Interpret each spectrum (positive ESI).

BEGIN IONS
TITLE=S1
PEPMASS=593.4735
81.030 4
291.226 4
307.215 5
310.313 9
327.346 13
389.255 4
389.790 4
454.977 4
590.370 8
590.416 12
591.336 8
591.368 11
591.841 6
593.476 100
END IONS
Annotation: Tentative composition C36H65O6+. This scan alone may not settle the call. RT 617 s.

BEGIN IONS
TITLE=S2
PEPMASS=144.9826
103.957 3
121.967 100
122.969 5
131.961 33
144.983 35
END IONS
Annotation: Likely inorganic or metal-containing ion. (p = 0.80). RT 610 s.

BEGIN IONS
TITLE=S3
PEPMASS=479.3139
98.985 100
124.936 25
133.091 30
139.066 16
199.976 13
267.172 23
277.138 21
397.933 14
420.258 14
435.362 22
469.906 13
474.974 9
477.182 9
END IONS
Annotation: Tentative composition C24H48O7P+. This scan alone may not settle the call. RT 593 s.

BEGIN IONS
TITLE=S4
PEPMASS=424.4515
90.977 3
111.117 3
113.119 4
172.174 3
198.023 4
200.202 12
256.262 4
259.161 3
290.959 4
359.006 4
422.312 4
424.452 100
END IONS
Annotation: Tentative composition C28H58NO+. RT 598 s.

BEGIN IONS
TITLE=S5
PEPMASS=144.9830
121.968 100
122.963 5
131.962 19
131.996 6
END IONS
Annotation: Likely inorganic or metal-containing ion. (p = 0.80). RT 598 s.

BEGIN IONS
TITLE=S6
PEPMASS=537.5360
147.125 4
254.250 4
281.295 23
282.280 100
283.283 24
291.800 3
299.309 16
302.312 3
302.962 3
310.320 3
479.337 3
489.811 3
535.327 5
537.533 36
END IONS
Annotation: [M+H]+ of C34H68N2O2; a weak lead is N-[2-(hexadecanoylamino)ethyl]hexadecanamide, CCCCCCCCCCCCCCCC(=O)NCCNC(=O)CCCCCCCCCCCCCCC or something close to it. This scan alone may not settle the call. (p = 0.59). RT 623 s.
Annotated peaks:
- 281.295 C18H37N2+
- 282.280 C18H36NO+
- 537.533 precursor
Chance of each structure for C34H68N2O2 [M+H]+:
- 59% N-[2-(hexadecanoylamino)ethyl]hexadecanamide, CCCCCCCCCCCCCCCC(=O)NCCNC(=O)CCCCCCCCCCCCCCC
- 41% other

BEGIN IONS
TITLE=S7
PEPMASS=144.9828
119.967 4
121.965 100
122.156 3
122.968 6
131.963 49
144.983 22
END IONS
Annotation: Tentative composition C5H2N2NaS+. This scan alone may not settle the call. Some main peaks are unassigned, so the spectrum may be mixed. RT 602 s.

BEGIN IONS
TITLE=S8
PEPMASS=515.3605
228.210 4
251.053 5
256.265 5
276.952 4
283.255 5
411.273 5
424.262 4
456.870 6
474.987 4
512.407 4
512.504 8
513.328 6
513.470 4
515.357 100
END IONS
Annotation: Tentative composition C28H51O8+. This scan alone may not settle the call. RT 604 s.

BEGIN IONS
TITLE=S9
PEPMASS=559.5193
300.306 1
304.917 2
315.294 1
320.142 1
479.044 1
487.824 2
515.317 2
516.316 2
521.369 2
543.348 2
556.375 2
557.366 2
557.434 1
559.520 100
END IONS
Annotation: Tentative composition C34H68N2NaO2+. This ion alone may not settle the call. RT 623 s.

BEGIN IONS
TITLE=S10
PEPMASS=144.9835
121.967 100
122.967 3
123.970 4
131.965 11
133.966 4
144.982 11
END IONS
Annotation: Tentative composition C5H2N2NaS+. This scan alone may not settle the call. Some main peaks are unassigned, so the spectrum may be mixed. RT 612 s.

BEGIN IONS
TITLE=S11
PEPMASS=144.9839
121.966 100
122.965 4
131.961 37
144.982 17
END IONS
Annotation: Tentative composition C5H2N2NaS+. This scan alone may not settle the call. Some main peaks are unassigned, so the spectrum may be mixed. RT 609 s.

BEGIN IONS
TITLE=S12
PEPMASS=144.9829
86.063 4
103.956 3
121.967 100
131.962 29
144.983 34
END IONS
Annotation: Reads as chromium adduct ion (CrC2H7NO3+). (p = 0.86). RT 611 s.

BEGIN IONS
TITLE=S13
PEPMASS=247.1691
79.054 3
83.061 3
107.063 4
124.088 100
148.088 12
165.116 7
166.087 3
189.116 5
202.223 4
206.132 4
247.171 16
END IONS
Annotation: Tentative composition C16H23O2+. This scan alone may not settle the call. (p = 0.87). RT 599 s.
Annotated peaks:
- 148.088 C10H12O+•
- 247.171 precursor

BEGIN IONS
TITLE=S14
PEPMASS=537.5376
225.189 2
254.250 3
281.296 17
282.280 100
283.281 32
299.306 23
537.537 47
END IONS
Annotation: Likely formula C34H68N2O2 ([M+H]+, ion C34H69N2O2+). This scan alone may not settle the call. (p = 0.73). RT 624 s.
Annotated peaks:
- 281.296 C18H37N2+
- 282.280 C18H36NO+
- 299.306 C18H39N2O+
- 537.537 precursor
Chance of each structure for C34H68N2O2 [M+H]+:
- 16% N-[2-(hexadecanoylamino)ethyl]hexadecanamide, CCCCCCCCCCCCCCCC(=O)NCCNC(=O)CCCCCCCCCCCCCCC
- 3% 2-hexyl-N-[2-(2-hexyldecanoylamino)ethyl]decanamide, CCCCCCCCC(CCCCCC)C(=O)NCCNC(=O)C(CCCCCC)CCCCCCCC
- 81% other

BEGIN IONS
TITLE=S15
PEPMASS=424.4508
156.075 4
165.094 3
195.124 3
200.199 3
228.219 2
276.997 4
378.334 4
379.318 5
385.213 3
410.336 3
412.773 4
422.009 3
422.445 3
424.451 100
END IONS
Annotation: Tentative composition C28H58NO+. This scan alone may not settle the call. RT 596 s.

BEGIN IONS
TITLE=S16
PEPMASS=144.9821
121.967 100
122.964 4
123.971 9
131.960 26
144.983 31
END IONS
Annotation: Likely inorganic or metal-containing ion. (p = 0.80). RT 596 s.

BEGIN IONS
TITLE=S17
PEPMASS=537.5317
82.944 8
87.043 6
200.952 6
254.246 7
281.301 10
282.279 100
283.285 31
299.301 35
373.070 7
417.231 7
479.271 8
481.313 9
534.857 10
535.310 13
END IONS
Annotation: Likely formula C34H68N2O2 ([M+H]+, ion C34H69N2O2+). This scan alone may not settle the call. (p = 0.79). RT 623 s.
Annotated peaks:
- 87.043 C4H7O2+
- 282.279 C18H36NO+
Chance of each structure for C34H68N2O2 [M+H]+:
- 45% N-[2-(hexadecanoylamino)ethyl]hexadecanamide, CCCCCCCCCCCCCCCC(=O)NCCNC(=O)CCCCCCCCCCCCCCC
- 55% other

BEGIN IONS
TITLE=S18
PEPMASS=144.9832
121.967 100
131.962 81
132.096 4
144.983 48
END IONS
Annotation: Tentative composition C5H2N2NaS+. This scan alone may not settle the call. Some main peaks are unassigned, so the spectrum may be mixed. RT 605 s.

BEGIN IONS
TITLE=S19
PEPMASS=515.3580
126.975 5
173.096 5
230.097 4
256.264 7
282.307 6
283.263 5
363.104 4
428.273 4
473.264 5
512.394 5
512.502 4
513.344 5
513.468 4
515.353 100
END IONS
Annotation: Tentative composition C28H51O8+. This scan alone may not settle the call. RT 609 s.

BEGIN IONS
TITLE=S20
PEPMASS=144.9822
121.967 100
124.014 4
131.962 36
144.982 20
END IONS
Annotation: Tentative composition C2H7ClO3P+. This scan alone may not settle the call. Some main peaks are unassigned, so the spectrum may be mixed. RT 600 s.

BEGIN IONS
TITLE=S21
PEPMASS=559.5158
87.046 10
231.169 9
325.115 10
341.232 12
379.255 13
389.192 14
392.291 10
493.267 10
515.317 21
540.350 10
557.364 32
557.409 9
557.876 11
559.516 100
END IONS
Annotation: Tentative composition C34H68N2NaO2+. This ion alone may not settle the call. RT 622 s.

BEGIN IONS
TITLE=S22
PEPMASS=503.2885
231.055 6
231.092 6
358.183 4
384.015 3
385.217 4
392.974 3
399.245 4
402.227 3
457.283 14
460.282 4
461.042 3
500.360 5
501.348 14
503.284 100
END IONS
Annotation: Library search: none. Formula: undetermined. Precursor loses HNCO to 460.282, CH2O2 to 457.283. RT 612 s.

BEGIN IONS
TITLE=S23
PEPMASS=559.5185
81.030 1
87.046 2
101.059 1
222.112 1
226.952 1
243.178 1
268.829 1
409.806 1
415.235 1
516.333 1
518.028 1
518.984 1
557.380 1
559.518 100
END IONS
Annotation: Tentative composition C34H68N2NaO2+. This ion alone may not settle the call. RT 624 s.

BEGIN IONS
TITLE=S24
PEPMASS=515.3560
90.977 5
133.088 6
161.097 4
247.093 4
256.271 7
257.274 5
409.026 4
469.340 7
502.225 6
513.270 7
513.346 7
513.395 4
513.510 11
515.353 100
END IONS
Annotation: Tentative composition C28H51O8+. This scan alone may not settle the call. RT 602 s.

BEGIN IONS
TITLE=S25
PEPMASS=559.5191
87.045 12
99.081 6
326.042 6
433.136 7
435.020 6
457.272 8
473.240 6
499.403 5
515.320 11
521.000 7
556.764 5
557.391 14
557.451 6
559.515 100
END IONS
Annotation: Tentative composition C34H68N2NaO2+. This ion alone may not settle the call. RT 623 s.

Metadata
Species: Homo sapiens
Instrument: maXis
Study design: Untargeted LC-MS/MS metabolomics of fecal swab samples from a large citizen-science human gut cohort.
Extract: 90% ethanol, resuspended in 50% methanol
Material: feces
Dataset: AmericanGut3K dataset
Accession: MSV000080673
